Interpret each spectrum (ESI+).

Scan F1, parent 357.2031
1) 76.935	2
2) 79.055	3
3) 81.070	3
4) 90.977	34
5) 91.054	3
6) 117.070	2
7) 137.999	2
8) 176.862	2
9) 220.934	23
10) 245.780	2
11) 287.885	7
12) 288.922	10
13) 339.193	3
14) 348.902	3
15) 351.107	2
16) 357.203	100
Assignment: Best ion formula, uncertain: C20H30NaO4+. RT 257 s.

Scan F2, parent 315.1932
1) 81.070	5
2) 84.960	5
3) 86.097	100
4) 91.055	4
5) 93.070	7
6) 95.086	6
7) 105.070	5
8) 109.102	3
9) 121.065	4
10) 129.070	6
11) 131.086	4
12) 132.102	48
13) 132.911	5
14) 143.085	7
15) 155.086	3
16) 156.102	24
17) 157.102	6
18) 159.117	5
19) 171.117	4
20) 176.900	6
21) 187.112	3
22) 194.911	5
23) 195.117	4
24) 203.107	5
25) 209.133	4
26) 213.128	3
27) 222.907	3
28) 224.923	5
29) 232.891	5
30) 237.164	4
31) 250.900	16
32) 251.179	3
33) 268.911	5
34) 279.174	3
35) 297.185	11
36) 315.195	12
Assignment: Low-mass fragments fit 156.102 C8H14NO2+, 132.102 C6H14NO2+, 105.070 C8H9+, 95.086 C7H11+, 93.070 C7H9+, 86.097 C5H12N+, 81.070 C6H9+. Often a marker: 86.097 (leucine or isoleucine immonium); isomers are possible. No confident formula. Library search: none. RT 257 s.

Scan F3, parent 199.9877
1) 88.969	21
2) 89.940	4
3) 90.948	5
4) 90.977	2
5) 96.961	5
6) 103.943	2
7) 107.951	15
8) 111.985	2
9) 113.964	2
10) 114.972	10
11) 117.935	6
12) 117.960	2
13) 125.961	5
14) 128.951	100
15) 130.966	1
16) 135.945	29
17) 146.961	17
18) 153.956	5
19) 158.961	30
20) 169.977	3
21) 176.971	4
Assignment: Likely inorganic or metal-containing ion. RT 257 s.

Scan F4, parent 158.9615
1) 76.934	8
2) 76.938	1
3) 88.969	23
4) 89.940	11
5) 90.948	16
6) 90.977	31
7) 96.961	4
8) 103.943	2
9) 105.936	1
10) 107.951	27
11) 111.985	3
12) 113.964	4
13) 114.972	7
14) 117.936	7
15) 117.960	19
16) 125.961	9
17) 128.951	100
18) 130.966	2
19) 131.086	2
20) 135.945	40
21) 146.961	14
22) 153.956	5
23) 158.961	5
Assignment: Likely inorganic or metal-containing ion. RT 259 s.

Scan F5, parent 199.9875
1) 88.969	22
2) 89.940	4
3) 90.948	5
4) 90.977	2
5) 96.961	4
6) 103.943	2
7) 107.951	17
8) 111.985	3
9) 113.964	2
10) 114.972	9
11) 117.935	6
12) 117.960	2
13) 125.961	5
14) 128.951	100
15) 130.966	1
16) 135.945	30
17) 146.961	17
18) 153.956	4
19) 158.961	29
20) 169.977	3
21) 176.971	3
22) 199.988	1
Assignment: Likely inorganic or metal-containing ion. RT 263 s.

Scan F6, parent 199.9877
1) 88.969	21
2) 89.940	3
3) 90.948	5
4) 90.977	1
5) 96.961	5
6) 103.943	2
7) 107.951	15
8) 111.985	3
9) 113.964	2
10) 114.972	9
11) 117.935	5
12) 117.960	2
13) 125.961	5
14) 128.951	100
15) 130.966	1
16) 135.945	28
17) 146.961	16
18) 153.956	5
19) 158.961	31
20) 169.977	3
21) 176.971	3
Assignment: Likely inorganic or metal-containing ion. RT 268 s.

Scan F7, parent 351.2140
1) 79.055	5 (C6H7+)
2) 81.034	4
3) 81.070	4 (C6H9+)
4) 85.029	5 (C4H5O2+)
5) 90.977	2
6) 91.055	4 (C7H7+)
7) 93.070	7 (C7H9+)
8) 95.050	4
9) 95.086	5 (C7H11+)
10) 99.081	2
11) 103.055	3
12) 105.070	7 (C8H9+)
13) 107.050	4 (C7H7O+)
14) 109.102	4
15) 117.070	4
16) 119.086	4 (C9H11+)
17) 121.065	21 (C8H9O+)
18) 123.081	5 (C8H11O+)
19) 129.070	3
20) 131.086	3
21) 133.064	3
22) 137.096	4 (C9H13O+)
23) 143.086	3
24) 149.059	7 (C9H9O2+)
25) 151.076	3
26) 151.112	6 (C10H15O+)
27) 155.085	2
28) 159.080	9 (C11H11O+)
29) 163.076	3
30) 165.090	10 (C10H13O2+)
31) 173.096	3
32) 219.101	9
33) 287.199	2
34) 315.192	15
35) 333.203	100 (C18H30NaO4+ loss of H2O)
36) 351.214	49 (C18H32NaO5+ precursor)
Assignment: Likely formula C18H32O5 ([M+Na]+, ion C18H32NaO5+). This scan alone may not settle the call. RT 274 s.

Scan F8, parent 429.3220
1) 81.070	3
2) 84.081	11 (C5H10N+)
3) 93.070	3
4) 97.076	15 (C5H9N2+)
5) 105.070	6 (C8H9+)
6) 107.086	3
7) 109.101	8 (C8H13+)
8) 112.087	10 (C5H10N3+)
9) 114.103	100 (C5H12N3+)
10) 119.085	3
11) 131.085	9 (C10H11+)
12) 131.130	4 (C5H15N4+)
13) 143.086	4
14) 145.101	9 (C11H13+)
15) 157.101	4 (C12H13+)
16) 159.116	5 (C12H15+)
17) 171.117	7 (C13H15+)
18) 173.132	6 (C13H17+)
19) 185.132	4 (C14H17+)
20) 199.148	8 (C15H19+)
21) 213.165	3
22) 215.167	18 (C15H21N+•)
23) 255.210	6
24) 272.236	6
25) 326.283	38
26) 351.277	5 (C19H35N4O2+ loss of C6H6)
27) 352.263	15
28) 361.235	27
29) 368.306	5 (C24H38N3+ loss of CH3NO2)
30) 369.291	3
31) 370.273	6
32) 385.330	22
33) 388.144	5
34) 394.283	10
35) 411.311	52
36) 429.321	86 (C25H41N4O2+ precursor)
Assignment: Best ion formula, uncertain: C25H41N4O2+. RT 275 s.

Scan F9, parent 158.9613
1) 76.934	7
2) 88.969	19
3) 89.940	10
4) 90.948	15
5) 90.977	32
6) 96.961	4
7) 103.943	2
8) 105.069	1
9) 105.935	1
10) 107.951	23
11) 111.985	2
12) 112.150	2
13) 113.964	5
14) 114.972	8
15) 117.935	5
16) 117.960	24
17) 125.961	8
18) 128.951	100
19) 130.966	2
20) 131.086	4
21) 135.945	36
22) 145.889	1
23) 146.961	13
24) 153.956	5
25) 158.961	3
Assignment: Likely inorganic or metal-containing ion. RT 277 s.

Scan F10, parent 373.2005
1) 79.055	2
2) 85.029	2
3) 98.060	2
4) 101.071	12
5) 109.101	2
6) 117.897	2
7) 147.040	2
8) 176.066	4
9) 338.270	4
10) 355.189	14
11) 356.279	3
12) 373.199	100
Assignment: Best ion formula, uncertain: C22H29O5+. RT 278 s.

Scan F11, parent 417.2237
1) 85.028	3 (C4H5O2+)
2) 131.086	5 (C10H11+)
3) 177.982	3
4) 339.193	6 (C20H28NaO3+ loss of C2H6O3)
5) 357.203	12 (C20H30NaO4+ loss of C2H4O2)
6) 399.212	17
7) 417.224	100 (C22H34NaO6+ precursor)
Assignment: Ion formula C22H34NaO6+; adduct and structure open. Likely class: Prenol lipids. RT 278 s.

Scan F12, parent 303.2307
1) 81.070	36 (C6H9+)
2) 88.953	15
3) 90.977	100
4) 93.070	36 (C7H9+)
5) 95.086	23 (C7H11+)
6) 105.070	19 (C8H9+)
7) 107.086	22 (C8H11+)
8) 109.102	63 (C8H13+)
9) 119.086	35 (C9H11+)
10) 121.101	35 (C9H13+)
11) 131.085	20 (C10H11+)
12) 133.102	38 (C10H13+)
13) 143.085	15 (C11H11+)
14) 145.102	47 (C11H13+)
15) 147.835	15
16) 157.101	18 (C12H13+)
17) 159.117	31 (C12H15+)
18) 161.132	21 (C12H17+)
19) 171.117	37 (C13H15+)
20) 183.117	21
21) 199.149	23 (C15H19+)
22) 201.163	23 (C15H21+)
23) 208.883	18
24) 220.935	38
25) 285.221	26 (C20H29O+ loss of H2O)
26) 303.232	69 (C20H31O2+ precursor)
Assignment: Ion formula C20H31O2+; adduct and structure open. RT 282 s.

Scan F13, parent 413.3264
1) 97.076	4 (C5H9N2+)
2) 107.086	5 (C8H11+)
3) 114.103	19 (C5H12N3+)
4) 115.087	11 (C5H11N2O+)
5) 154.202	5
6) 202.123	5 (C13H16NO+)
7) 257.220	4
8) 277.941	5
9) 301.141	5
10) 311.916	4
11) 351.280	6 (C24H35N2+ loss of CH6N2O)
12) 353.293	7
13) 354.278	37
14) 396.300	16 (C25H38N3O+ loss of NH3)
15) 413.327	100 (C25H41N4O+ precursor)
Assignment: Likely formula C25H40N4O ([M+H]+, ion C25H41N4O+). RT 282 s.

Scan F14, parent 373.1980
1) 90.977	2
2) 119.041	2
3) 249.110	6 (C12H18NaO4+)
4) 341.172	67 (C19H26NaO4+ loss of CH4O)
5) 355.189	9 (C20H28NaO4+ loss of H2O)
6) 373.198	100 (C20H30NaO5+ precursor)
Assignment: Best ion formula, uncertain: C20H30NaO5+. RT 285 s.

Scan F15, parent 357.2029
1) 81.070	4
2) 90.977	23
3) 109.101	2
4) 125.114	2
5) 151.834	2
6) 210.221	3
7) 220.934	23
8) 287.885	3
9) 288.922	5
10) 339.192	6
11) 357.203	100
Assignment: Best ion formula, uncertain: C20H30NaO4+. RT 286 s.

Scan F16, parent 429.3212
1) 81.070	2 (C6H9+)
2) 93.071	2 (C7H9+)
3) 95.086	2 (C7H11+)
4) 98.060	1 (C5H8NO+)
5) 105.070	1 (C8H9+)
6) 107.086	1 (C8H11+)
7) 109.101	1 (C8H13+)
8) 112.076	2 (C6H10NO+)
9) 114.103	2 (C5H12N3+)
10) 116.071	13 (C5H10NO2+)
11) 121.101	2 (C9H13+)
12) 123.117	2 (C9H15+)
13) 131.086	2 (C10H11+)
14) 145.101	2 (C11H13+)
15) 158.081	5
16) 159.044	1 (C10H7O2+)
17) 161.132	2 (C12H17+)
18) 163.148	1 (C12H19+)
19) 188.107	2 (C12H14NO+)
20) 191.071	2
21) 216.103	1 (C13H14NO2+)
22) 230.155	1 (C15H20NO+)
23) 246.148	2 (C13H18N4O+•)
24) 260.165	2 (C16H22NO2+)
25) 285.173	2 (C18H23NO2+•)
26) 298.217	1 (C20H28NO+)
27) 300.232	2 (C20H30NO+)
28) 302.212	2 (C19H28NO2+)
29) 342.277	1
30) 352.285	3
31) 369.291	2 (C24H37N2O+ loss of CH4N2O)
32) 370.275	9 (C24H36NO2+ loss of CH5N3)
33) 387.301	2 (C24H39N2O2+ loss of CH2N2)
34) 411.311	4 (C25H39N4O+ loss of H2O)
35) 412.293	2
36) 429.322	100 (C25H41N4O2+ precursor)
Assignment: Best ion formula, uncertain: C25H41N4O2+. RT 286 s.

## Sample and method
Organism or sample type: Stachytarpheta cayennensis
Mass spectrometer: Q Exactive
Preparation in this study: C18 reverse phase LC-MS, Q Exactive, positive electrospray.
Extract: methanol-water (4:1)
Material: plant
Latitude and longitude as deposited: 21.64 N, 158.07 W
Method: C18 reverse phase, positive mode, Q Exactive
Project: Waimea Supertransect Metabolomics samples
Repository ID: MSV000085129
